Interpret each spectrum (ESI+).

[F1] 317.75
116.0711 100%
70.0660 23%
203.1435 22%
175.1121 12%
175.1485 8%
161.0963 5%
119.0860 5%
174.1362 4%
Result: Small ions: 116.0711 C5H10NO2+, 70.0660 C4H8N+. Possible markers: 70.0660 (proline immonium). It comes off at 29.8 min.

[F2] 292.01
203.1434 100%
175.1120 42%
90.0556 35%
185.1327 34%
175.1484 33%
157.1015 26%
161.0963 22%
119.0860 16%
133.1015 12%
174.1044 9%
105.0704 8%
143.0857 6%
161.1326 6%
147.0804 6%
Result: Small ions: 90.0556 C3H8NO2+. It comes off at 29.8 min.

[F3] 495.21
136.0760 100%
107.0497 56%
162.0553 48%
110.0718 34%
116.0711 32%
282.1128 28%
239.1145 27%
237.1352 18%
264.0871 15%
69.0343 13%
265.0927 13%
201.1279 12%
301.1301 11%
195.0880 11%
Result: Small ions: 136.0760 C8H10NO+, 116.0711 C5H10NO2+, 110.0718 C5H8N3+, 107.0497 C7H7O+, 69.0343 C4H5O+. Possible markers: 136.0760 (tyrosine immonium), 110.0718 (histidine immonium). It comes off at 29.8 min.

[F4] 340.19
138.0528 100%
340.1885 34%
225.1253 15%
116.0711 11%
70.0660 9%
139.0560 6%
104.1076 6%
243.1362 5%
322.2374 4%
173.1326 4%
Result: Small ions: 116.0711 C5H10NO2+, 104.1076 C5H14NO+, 70.0660 C4H8N+. It comes off at 29.8 min.

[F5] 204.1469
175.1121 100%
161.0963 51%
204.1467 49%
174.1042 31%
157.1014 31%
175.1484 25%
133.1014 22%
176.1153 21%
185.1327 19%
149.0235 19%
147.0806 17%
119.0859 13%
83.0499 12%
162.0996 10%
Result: Unknown. It comes off at 29.8 min.

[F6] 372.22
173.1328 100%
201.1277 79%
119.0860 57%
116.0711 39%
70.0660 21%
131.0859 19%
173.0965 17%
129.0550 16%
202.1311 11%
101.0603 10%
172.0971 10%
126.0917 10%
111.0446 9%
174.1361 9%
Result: Small ions: 131.0859 C10H11+, 129.0550 C6H9O3+, 126.0917 C7H12NO+, 119.0860 C9H11+, 116.0711 C5H10NO2+, 111.0446 C6H7O2+, 101.0603 C5H9O2+, 70.0660 C4H8N+. Possible markers: 70.0660 (proline immonium). It comes off at 29.8 min.

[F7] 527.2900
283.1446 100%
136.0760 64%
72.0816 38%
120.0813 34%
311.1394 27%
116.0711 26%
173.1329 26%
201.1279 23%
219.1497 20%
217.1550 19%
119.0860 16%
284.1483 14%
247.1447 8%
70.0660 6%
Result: Small ions: 120.0813 C8H10N+, 119.0860 C9H11+, 116.0711 C5H10NO2+, 72.0816 C4H10N+, 70.0660 C4H8N+. Possible markers: 120.0813 (phenylalanine immonium). It comes off at 29.8 min.

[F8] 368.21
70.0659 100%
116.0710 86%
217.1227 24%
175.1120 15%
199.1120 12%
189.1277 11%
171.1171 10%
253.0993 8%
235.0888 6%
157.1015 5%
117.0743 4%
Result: Small ions: 171.1171 C13H15+, 157.1015 C12H13+, 116.0710 C5H10NO2+, 70.0659 C4H8N+. Possible markers: 70.0659 (proline immonium). It comes off at 29.8 min.

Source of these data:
Species: Aspergillus aculeatus
Instrument: Q Exactive
Study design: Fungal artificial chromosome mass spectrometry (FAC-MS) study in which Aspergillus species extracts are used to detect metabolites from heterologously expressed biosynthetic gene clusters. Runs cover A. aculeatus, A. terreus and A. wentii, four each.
Dataset: FAC-MS A terreus
